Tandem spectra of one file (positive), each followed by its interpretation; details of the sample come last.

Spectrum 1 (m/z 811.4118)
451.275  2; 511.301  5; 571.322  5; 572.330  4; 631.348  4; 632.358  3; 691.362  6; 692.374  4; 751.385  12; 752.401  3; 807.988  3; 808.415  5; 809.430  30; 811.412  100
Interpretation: Neutral losses: C2H4O2 to 751.385, C6H12O6 to 631.348. No formula scored well. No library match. Retention time: 390 s.

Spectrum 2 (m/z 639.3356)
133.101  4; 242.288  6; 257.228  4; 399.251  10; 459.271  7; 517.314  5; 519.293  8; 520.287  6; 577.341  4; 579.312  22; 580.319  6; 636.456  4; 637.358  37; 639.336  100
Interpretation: Best ion formula, uncertain: C31H52NaO12+. This scan alone may not settle the call. Retention time: 390 s.
Peak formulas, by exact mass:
  639.336 = C31H52NaO12+ (precursor)
  459.271 = C25H40NaO6+
  399.251 = C23H36NaO4+
  133.101 = C10H13+

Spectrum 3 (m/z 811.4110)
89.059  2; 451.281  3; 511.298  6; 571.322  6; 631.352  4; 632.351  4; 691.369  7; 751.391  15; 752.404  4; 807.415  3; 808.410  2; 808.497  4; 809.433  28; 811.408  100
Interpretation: Best ion formula, uncertain: C39H64NaO16+. This scan alone may not settle the call. Retention time: 391 s.

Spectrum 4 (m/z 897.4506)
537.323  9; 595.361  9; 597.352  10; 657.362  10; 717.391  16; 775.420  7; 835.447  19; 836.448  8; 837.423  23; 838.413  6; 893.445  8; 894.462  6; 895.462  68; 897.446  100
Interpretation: Best ion formula, uncertain: C43H70NaO18+. This scan alone may not settle the call. Retention time: 391 s.

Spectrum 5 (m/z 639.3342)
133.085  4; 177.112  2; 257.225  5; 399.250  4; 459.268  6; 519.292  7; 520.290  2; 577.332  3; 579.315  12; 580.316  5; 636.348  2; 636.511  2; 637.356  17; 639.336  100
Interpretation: Best ion formula, uncertain: C31H52NaO12+. This scan alone may not settle the call. Retention time: 392 s.
Peak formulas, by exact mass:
  639.336 = C31H52NaO12+ (precursor)
  579.315 = C31H47O10+ (H5NaO2 lost)
  577.332 = C30H50NaO9+ (CH2O3 lost)
  459.268 = C25H40NaO6+
  399.250 = C23H36NaO4+
  257.225 = C19H29+
  177.112 = C8H17O4+
  133.085 = C6H13O3+

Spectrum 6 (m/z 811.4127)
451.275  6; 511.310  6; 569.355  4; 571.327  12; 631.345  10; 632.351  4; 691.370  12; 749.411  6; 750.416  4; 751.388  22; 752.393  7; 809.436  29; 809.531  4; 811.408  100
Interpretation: Best ion formula, uncertain: C39H64NaO16+. This scan alone may not settle the call. Retention time: 392 s.
Peak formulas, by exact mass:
  811.408 = C39H64NaO16+ (precursor)
  631.345 = C33H52NaO10+
  571.327 = C26H51O13+
  511.310 = C24H47O11+
  451.275 = C27H40NaO4+

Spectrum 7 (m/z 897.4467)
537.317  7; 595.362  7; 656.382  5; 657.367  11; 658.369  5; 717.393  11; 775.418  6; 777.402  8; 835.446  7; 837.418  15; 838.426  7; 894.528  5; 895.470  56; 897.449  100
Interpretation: Neutral losses: C2H4O2 to 837.418. No formula scored well. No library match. Retention time: 392 s.

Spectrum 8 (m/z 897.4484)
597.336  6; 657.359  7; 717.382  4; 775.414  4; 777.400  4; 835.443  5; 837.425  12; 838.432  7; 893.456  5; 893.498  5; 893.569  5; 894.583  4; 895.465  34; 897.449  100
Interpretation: Neutral losses: C2H4O2 to 837.425, C6H12O6 to 717.382. No formula scored well. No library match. Retention time: 393 s.

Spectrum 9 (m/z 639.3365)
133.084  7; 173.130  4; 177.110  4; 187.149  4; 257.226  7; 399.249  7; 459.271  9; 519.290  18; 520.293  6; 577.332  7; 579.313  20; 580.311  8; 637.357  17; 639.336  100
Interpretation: Best ion formula, uncertain: C31H52NaO12+. This scan alone may not settle the call. Retention time: 393 s.
Peak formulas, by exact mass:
  639.336 = C31H52NaO12+ (precursor)
  577.332 = C30H50NaO9+ (CH2O3 lost)
  459.271 = C25H40NaO6+
  399.249 = C23H36NaO4+
  257.226 = C19H29+
  177.110 = C8H17O4+
  133.084 = C6H13O3+

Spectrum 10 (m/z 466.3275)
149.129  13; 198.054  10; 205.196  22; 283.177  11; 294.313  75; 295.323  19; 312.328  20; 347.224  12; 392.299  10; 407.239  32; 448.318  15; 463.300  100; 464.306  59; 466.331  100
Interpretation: Neutral losses: H2O to 448.318. Formula candidates: C25H44N3O5+ (65% of fragment height). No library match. Retention time: 393 s.

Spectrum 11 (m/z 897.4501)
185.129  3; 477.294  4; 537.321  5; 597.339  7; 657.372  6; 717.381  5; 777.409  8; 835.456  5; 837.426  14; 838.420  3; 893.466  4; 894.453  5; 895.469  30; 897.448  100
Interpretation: Neutral losses: C2H4O2 to 837.426, C6H12O6 to 717.381. No formula scored well. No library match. Retention time: 394 s.

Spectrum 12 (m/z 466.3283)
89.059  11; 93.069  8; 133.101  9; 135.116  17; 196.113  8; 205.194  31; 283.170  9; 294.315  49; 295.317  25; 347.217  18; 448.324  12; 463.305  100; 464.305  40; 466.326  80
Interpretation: Best ion formula, uncertain: C23H49NO6P+. Retention time: 394 s.

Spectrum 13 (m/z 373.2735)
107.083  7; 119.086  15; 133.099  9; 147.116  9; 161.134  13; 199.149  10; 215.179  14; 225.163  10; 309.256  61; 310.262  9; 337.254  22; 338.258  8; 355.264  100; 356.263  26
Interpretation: Ion formula C24H37O3+; adduct and structure open. This scan alone may not settle the call. Retention time: 394 s.

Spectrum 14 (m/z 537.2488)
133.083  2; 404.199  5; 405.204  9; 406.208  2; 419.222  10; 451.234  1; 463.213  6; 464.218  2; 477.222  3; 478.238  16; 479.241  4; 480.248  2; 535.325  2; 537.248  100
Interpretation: Likely formula C32H32N4O4 ([M+H]+, ion C32H33N4O4+). Class: Tetrapyrroles and derivatives. Retention time: 395 s.
Peak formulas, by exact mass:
  537.248 = C32H33N4O4+ (precursor)
  477.222 = C30H29N4O2+ (C2H4O2 lost)
  463.213 = C29H27N4O2+ (C3H6O2 lost)
  405.204 = C27H25N4+
  404.199 = C29H26NO+
Ranked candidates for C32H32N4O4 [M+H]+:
  CCC1=C(C)C2=CC3=NC(=CC4=NC(=CC5=NC(=CC1=N2)C(C)=C5)C(C)=C4CCC(=O)O)C(CCC(=O)O)=C3C (0.14)
  CCC1=C(C)C2=NC1=CC1=NC(=CC3=NC(=CC4=NC(=C2)C(C)=C4C(=O)O)C(CCC(=O)O)=C3C)C(C)=C1CC (0.04)
  CC1=C(C)C2=NC1=CC1=NC(=CC3=NC(=CC4=NC(=C2)C(C)=C4C)C(C)=C3CCC(=O)O)C(CCC(=O)O)=C1C (in silico) (0.03)
  other (0.79)

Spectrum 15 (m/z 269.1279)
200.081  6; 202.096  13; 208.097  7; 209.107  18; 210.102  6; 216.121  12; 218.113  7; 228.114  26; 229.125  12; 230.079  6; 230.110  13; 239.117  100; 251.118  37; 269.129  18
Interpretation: Neutral losses: CH2O to 239.117, C2H4O2 to 209.107. No formula scored well. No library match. Retention time: 395 s.

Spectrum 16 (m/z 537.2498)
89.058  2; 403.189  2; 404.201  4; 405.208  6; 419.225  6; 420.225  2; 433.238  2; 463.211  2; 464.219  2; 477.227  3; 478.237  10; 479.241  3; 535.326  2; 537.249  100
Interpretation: Likely formula C32H32N4O4 ([M+H]+, ion C32H33N4O4+). Class: Tetrapyrroles and derivatives. This scan alone may not settle the call. Retention time: 395 s.
Peak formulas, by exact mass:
  537.249 = C32H33N4O4+ (precursor)
  477.227 = C30H29N4O2+ (C2H4O2 lost)
  464.219 = C31H30NO3+ (CH3N3O lost)
  463.211 = C29H27N4O2+ (C3H6O2 lost)
  405.208 = C27H25N4+
  404.201 = C29H26NO+
Ranked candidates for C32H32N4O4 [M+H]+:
  CCC1=C(C)C2=CC3=NC(=CC4=NC(=CC5=NC(=CC1=N2)C(C)=C5)C(C)=C4CCC(=O)O)C(CCC(=O)O)=C3C (0.11)
  CCC1=C(C)C2=NC1=CC1=NC(=CC3=NC(=CC4=NC(=C2)C(C)=C4C(=O)O)C(CCC(=O)O)=C3C)C(C)=C1CC (0.03)
  CC1=C(C)C2=NC1=CC1=NC(=CC3=NC(=CC4=NC(=C2)C(C)=C4C)C(C)=C3CCC(=O)O)C(CCC(=O)O)=C1C (in silico) (0.03)
  other (0.83)

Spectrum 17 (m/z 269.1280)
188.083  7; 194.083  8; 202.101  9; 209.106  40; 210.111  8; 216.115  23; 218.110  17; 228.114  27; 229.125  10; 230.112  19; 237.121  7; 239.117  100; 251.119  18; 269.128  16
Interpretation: Neutral losses: CH2O to 239.117, C2H4O2 to 209.106. Formula candidates: C16H17N2O2+ (41% of fragment height); C14H22O3P+ (43% of fragment height). If right, neutral C16H16N2O2, [M+H]+. Under C16H17N2O2+: fragments: 239.117 C15H15N2O+, 209.106 C14H13N2+. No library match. Retention time: 396 s.

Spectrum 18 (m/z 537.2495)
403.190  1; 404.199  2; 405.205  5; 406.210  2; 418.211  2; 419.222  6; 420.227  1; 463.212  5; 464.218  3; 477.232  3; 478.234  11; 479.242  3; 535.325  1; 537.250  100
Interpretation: Likely formula C32H32N4O4 ([M+H]+, ion C32H33N4O4+). Retention time: 396 s.
Peak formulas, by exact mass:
  537.250 = C32H33N4O4+ (precursor)
  479.242 = C30H31N4O2+ (C2H2O2 lost)
  464.218 = C31H30NO3+ (CH3N3O lost)
  463.212 = C29H27N4O2+ (C3H6O2 lost)
  419.222 = C28H27N4+
  405.205 = C27H25N4+
  404.199 = C29H26NO+
Ranked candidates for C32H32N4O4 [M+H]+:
  CCC1=C(C)C2=CC3=NC(=CC4=NC(=CC5=NC(=CC1=N2)C(C)=C5)C(C)=C4CCC(=O)O)C(CCC(=O)O)=C3C (0.14)
  CCC1=C(C)C2=NC1=CC1=NC(=CC3=NC(=CC4=NC(=C2)C(C)=C4C(=O)O)C(CCC(=O)O)=C3C)C(C)=C1CC (0.04)
  CC1=C(C)C2=NC1=CC1=NC(=CC3=NC(=CC4=NC(=C2)C(C)=C4C)C(C)=C3CCC(=O)O)C(CCC(=O)O)=C1C (in silico) (0.03)
  other (0.79)

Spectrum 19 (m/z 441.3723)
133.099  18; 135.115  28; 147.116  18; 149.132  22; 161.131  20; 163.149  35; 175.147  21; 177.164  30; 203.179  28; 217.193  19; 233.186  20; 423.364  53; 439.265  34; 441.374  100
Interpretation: Low-mass fragments fit 161.131 C12H17+, 149.132 C11H17+, 147.116 C11H15+. No formula scored well. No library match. Retention time: 396 s.

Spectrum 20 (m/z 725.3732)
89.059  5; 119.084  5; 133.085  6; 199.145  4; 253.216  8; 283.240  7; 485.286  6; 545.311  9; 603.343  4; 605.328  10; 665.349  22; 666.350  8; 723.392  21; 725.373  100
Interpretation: Best ion formula, uncertain: C35H58NaO14+. This scan alone may not settle the call. Retention time: 398 s.
Peak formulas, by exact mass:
  725.373 = C35H58NaO14+ (precursor)
  545.311 = C24H49O13+
  485.286 = C27H42NaO6+
  253.216 = C16H29O2+
  133.085 = C6H13O3+
  119.084 = C9H11+
  89.059 = C4H9O2+

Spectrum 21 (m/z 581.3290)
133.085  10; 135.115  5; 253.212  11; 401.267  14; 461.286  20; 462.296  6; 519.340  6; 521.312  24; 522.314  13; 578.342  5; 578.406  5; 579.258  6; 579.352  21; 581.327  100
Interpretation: Best ion formula, uncertain: C31H49O10+. This scan alone may not settle the call. Retention time: 398 s.
Peak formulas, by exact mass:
  581.327 = C31H49O10+ (precursor)
  461.286 = C27H41O6+
  401.267 = C25H37O4+
  253.212 = C16H29O2+
  135.115 = C10H15+
  133.085 = C6H13O3+

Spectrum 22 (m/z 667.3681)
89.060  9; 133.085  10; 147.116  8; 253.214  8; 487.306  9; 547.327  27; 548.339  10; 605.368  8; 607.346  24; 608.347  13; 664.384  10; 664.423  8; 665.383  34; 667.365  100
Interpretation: Neutral losses: C2H4O2 to 607.346, C6H12O6 to 487.306. Low-mass fragments fit 147.116 C11H15+, 89.060 C4H9O2+. Possible markers: 89.060 (polyethylene glycol unit). No formula scored well. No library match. Retention time: 399 s.

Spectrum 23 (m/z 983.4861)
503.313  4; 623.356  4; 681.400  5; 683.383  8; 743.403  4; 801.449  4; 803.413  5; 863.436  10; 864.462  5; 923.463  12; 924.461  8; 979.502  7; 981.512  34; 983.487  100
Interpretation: Neutral losses: C2H4O2 to 923.463. No formula scored well. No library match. Retention time: 399 s.

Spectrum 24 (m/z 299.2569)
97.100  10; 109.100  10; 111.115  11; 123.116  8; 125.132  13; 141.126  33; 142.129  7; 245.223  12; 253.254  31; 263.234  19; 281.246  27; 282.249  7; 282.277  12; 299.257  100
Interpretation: Likely formula C18H34O3 ([M+H]+, ion C18H35O3+). Retention time: 400 s.
Peak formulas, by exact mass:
  299.257 = C18H35O3+ (precursor)
  281.246 = C18H33O2+ (H2O lost)
  263.234 = C18H31O+ (2 H2O lost)
  245.223 = C18H29+ (3 H2O lost)
  141.126 = C9H17O+
  125.132 = C9H17+
  123.116 = C9H15+
  111.115 = C8H15+
  109.100 = C8H13+
  97.100 = C7H13+
Ranked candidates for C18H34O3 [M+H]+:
  10-Oxooctadecanoic acid, CCCCCCCCC(=O)CCCCCCCCC(=O)O (0.26)
  FA 18:1+1O, CCCCCCCCC1OC1CCCCCCCC(=O)O (0.05)
  other (0.69)

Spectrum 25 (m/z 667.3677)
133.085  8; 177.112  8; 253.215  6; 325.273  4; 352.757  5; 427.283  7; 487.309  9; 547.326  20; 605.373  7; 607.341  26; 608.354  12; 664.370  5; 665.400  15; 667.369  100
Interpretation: Neutral losses: C2H4O2 to 607.341. No formula scored well. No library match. Retention time: 400 s.

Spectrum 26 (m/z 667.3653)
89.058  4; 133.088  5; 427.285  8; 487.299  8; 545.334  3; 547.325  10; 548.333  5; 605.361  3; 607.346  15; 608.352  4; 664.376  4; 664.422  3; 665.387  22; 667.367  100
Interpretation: Neutral losses: C6H12O6 to 487.299. No formula scored well. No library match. Retention time: 401 s.

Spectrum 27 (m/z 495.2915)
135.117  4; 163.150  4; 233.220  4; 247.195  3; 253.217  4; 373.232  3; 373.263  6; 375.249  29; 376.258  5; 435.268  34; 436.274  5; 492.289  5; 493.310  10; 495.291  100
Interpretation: Best ion formula, uncertain: C25H44NaO8+. Retention time: 401 s.
Peak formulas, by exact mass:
  495.291 = C25H44NaO8+ (precursor)
  435.268 = C23H40NaO6+ (C2H4O2 lost)
  135.117 = C10H15+

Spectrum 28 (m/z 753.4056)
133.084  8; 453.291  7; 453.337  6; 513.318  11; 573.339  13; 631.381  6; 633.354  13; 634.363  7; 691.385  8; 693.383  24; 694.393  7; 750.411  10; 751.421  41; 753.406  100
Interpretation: Neutral losses: C2H4O2 to 693.383, C6H12O6 to 573.339. No formula scored well. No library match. Retention time: 401 s.

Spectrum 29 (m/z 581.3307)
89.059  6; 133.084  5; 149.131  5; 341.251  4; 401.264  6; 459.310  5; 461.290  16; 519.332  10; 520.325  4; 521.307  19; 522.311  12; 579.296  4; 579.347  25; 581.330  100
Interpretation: Best ion formula, uncertain: C29H50NaO10+. Retention time: 401 s.
Peak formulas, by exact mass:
  581.330 = C29H50NaO10+ (precursor)
  461.290 = C27H41O6+
  459.310 = C28H43O5+
  401.264 = C23H38NaO4+
  149.131 = C11H17+
  133.084 = C6H13O3+
  89.059 = C4H9O2+

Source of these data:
Species: Homo sapiens
Mass spectrometer: maXis
Study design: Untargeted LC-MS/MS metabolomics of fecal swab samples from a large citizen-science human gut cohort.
Material: feces
Clinical group: unhealthy (not otherwise specified)
Extract: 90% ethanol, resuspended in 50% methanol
Project: AmericanGut3K dataset
Tags: Fecal
MassIVE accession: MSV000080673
